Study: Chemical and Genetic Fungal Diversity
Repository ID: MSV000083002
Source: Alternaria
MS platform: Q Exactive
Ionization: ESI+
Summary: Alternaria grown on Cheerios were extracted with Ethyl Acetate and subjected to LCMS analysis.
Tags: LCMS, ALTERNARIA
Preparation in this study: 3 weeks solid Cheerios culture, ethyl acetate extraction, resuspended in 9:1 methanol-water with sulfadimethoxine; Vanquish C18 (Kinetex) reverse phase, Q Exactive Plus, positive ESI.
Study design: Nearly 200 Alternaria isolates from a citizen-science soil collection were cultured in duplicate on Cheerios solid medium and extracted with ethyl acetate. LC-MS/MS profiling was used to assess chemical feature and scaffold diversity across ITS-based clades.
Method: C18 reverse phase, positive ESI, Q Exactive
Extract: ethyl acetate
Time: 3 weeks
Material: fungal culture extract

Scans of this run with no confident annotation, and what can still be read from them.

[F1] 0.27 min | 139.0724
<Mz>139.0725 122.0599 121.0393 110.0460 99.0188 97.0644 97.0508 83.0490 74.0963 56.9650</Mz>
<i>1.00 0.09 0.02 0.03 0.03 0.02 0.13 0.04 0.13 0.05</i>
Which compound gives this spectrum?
Ion formula probably C4H7N6+. The call may need more than this one scan.

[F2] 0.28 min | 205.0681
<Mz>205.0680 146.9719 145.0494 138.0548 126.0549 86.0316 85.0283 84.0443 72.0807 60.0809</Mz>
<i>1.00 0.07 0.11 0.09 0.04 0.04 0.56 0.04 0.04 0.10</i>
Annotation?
[M+Na]+ of C6H14O6; probably Mannitol, OCC(O)C(O)C(O)C(O)CO or a near isomer. Class: Organooxygen compounds.
Ranked candidates for C6H14O6 [M+Na]+: Mannitol, OCC(O)C(O)C(O)C(O)CO: 87%; something else: 13%
Peak formulas, by exact mass: m/z 205.0680 precursor; m/z 145.0494 C6H9O4+ (loss of H5NaO2); m/z 85.0283 C4H5O2+ (loss of C2H9NaO4)

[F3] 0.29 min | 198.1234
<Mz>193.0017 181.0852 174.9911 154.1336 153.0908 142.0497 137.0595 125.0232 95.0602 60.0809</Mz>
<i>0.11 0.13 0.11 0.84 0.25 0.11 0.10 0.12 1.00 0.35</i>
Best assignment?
Losses from the precursor: CO2 to 154.1336. Fragments with one fitting formula: 154.1336 C8H16N3+, 153.0908 C9H13O2+, 137.0595 C8H9O2+, 95.0602 C5H7N2+, 60.0809 C3H10N+. Candidate ion formulas, none certain: C9H16N3O2+ 0.39. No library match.

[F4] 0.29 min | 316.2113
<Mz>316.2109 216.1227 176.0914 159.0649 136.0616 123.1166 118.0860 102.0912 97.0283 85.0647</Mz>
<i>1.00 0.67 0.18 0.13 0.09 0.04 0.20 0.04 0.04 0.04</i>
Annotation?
Tentatively COC(=O)CCC(=O)OCCN1C(C)(C)CC(O)CC1(C)C (C16H29NO5, [M+H]+).
Ranked candidates for C16H29NO5 [M+H]+: COC(=O)CCC(=O)OCCN1C(C)(C)CC(O)CC1(C)C: 63%; C=C(CC(=O)OC)OOCCN1C(C)(C)CC(O)CC1(C)C: 6%; COC(=O)CCC(=O)OCCN1C(C)(C)CCC(O)C1(C)C: 3%; something else: 28%
Peak formulas, by exact mass: m/z 316.2109 precursor; m/z 216.1227 C10H18NO4+ (loss of C6H12O); m/z 176.0914 C7H14NO4+ (loss of C9H16O); m/z 159.0649 C7H11O4+ (loss of C9H19NO); m/z 123.1166 C9H15+ (loss of C7H15NO5); m/z 118.0860 C5H12NO2+ (loss of C11H18O3); m/z 102.0912 C5H12NO+; m/z 97.0283 C5H5O2+; m/z 85.0647 C5H9O+

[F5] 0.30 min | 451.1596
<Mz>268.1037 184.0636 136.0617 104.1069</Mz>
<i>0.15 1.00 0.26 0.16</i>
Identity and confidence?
Fragments with one fitting formula: 136.0617 C5H6N5+, 104.1069 C5H14NO+. Commonly read as 136.0617 (protonated adenine), 104.1069 (choline), though other structures fit. No confident formula. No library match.

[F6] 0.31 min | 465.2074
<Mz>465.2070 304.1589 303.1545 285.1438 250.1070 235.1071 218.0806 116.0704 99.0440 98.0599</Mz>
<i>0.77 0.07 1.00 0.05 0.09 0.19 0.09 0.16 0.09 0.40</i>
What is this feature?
[M+H]+ of C19H32N2O11; a weak lead is COC1=C(NC(CCC(N)=O)COC2OC(CO)C(O)C(O)C2O)CC(O)(CO)CC1=O or something close to it.
Ranked candidates for C19H32N2O11 [M+H]+: COC1=C(NC(CCC(N)=O)COC2OC(CO)C(O)C(O)C2O)CC(O)(CO)CC1=O: 26%; COC1=C(NC(CCC(N)=O)COC2C(CO)OC(O)C(O)C2O)CC(O)(CO)CC1=O: 13%; something else: 61%
Peak formulas, by exact mass: m/z 465.2070 precursor; m/z 303.1545 C13H23N2O6+ (loss of C6H10O5); m/z 285.1438 C13H21N2O5+ (loss of C6H12O6); m/z 250.1070 C13H16NO4+; m/z 235.1071 C12H15N2O3+; m/z 218.0806 C12H12NO3+; m/z 116.0704 C5H10NO2+; m/z 99.0440 C5H7O2+; m/z 98.0599 C5H8NO+

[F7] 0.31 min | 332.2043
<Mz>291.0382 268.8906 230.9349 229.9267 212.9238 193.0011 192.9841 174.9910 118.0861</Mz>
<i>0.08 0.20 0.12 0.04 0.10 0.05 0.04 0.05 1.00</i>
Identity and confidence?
Ion formula probably C14H31NNaO6+. This ion alone may not settle the call.
Peak formulas, by exact mass: m/z 118.0861 C5H12NO2+

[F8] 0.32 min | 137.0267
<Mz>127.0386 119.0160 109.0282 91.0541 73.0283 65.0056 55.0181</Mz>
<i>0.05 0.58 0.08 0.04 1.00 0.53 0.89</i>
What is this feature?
[M+H]+ of C4H8O3S, probably 3-methylsulfinylpropanoic acid, C[S+]([O-])CCC(=O)O. Class: Sulfoxides.
Ranked candidates for C4H8O3S [M+H]+: 3-methylsulfinylpropanoic acid, C[S+]([O-])CCC(=O)O: 72%; something else: 28%
Peak formulas, by exact mass: m/z 119.0160 C4H7O2S+ (loss of H2O); m/z 73.0283 C3H5O2+ (loss of CH4OS); m/z 65.0056 CH5OS+ (loss of C3H4O2); m/z 55.0181 C3H3O+ (loss of CH6O2S)

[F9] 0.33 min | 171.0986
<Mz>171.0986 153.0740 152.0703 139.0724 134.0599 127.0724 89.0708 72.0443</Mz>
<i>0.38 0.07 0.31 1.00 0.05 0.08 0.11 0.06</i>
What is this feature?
[M+H]+ of C5H10N6O, probably 2-N-(methoxymethyl)-1,3,5-triazine-2,4,6-triamine, COCNc1nc(N)nc(N)n1.
Ranked candidates for C5H10N6O [M+H]+: 2-N-(methoxymethyl)-1,3,5-triazine-2,4,6-triamine, COCNc1nc(N)nc(N)n1: 73%; something else: 27%
Peak formulas, by exact mass: m/z 171.0986 precursor; m/z 89.0708 C3H9N2O+ (loss of C2H2N4)

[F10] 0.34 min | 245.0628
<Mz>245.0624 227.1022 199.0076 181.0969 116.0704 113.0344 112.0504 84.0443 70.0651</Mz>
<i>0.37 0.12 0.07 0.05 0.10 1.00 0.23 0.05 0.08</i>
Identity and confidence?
Ion formula probably C8H14NaO7+. This ion alone may not settle the call. Some main peaks are unassigned, so the spectrum may be mixed.

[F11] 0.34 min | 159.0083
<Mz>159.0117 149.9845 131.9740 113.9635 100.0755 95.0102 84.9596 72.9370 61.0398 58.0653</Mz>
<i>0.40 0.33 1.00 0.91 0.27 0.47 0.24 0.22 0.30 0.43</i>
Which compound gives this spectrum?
No confident formula. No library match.

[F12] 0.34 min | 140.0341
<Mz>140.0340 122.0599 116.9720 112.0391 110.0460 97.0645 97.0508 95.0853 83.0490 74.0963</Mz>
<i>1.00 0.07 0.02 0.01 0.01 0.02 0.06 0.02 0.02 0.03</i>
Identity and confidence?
Ion formula probably C6H6NO3+. This scan alone may not settle the call.

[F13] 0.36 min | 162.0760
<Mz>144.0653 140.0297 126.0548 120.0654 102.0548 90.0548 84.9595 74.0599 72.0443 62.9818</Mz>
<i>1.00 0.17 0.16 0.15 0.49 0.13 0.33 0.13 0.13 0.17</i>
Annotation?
Ion C6H12NO4+, likely [M+H]+ of C6H11NO4; structure open.
Peak formulas, by exact mass: m/z 144.0653 C6H10NO3+ (loss of H2O); m/z 126.0548 C6H8NO2+ (loss of 2 H2O); m/z 120.0654 C4H10NO3+ (loss of C2H2O); m/z 102.0548 C4H8NO2+ (loss of C2H4O2); m/z 90.0548 C3H8NO2+ (loss of C3H4O2); m/z 74.0599 C3H8NO+ (loss of C3H4O3); m/z 72.0443 C3H6NO+ (loss of C3H6O3)

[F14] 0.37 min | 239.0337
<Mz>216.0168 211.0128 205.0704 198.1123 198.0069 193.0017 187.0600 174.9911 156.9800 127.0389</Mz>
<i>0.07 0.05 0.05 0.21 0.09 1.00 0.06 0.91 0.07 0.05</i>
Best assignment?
Likely metal adduct ion.

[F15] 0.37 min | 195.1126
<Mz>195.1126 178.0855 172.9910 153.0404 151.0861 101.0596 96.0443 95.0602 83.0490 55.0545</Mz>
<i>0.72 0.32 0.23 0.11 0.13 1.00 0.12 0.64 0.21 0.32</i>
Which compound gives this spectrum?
Ion formula probably C10H15N2O2+.
Peak formulas, by exact mass: m/z 195.1126 precursor; m/z 178.0855 C10H12NO2+ (loss of NH3); m/z 151.0861 C8H11N2O+ (loss of C2H4O); m/z 101.0596 C5H9O2+ (loss of C5H6N2); m/z 96.0443 C5H6NO+ (loss of C5H9NO); m/z 95.0602 C5H7N2+ (loss of C5H8O2); m/z 83.0490 C5H7O+ (loss of C5H8N2O); m/z 55.0545 C4H7+ (loss of C6H8N2O2)
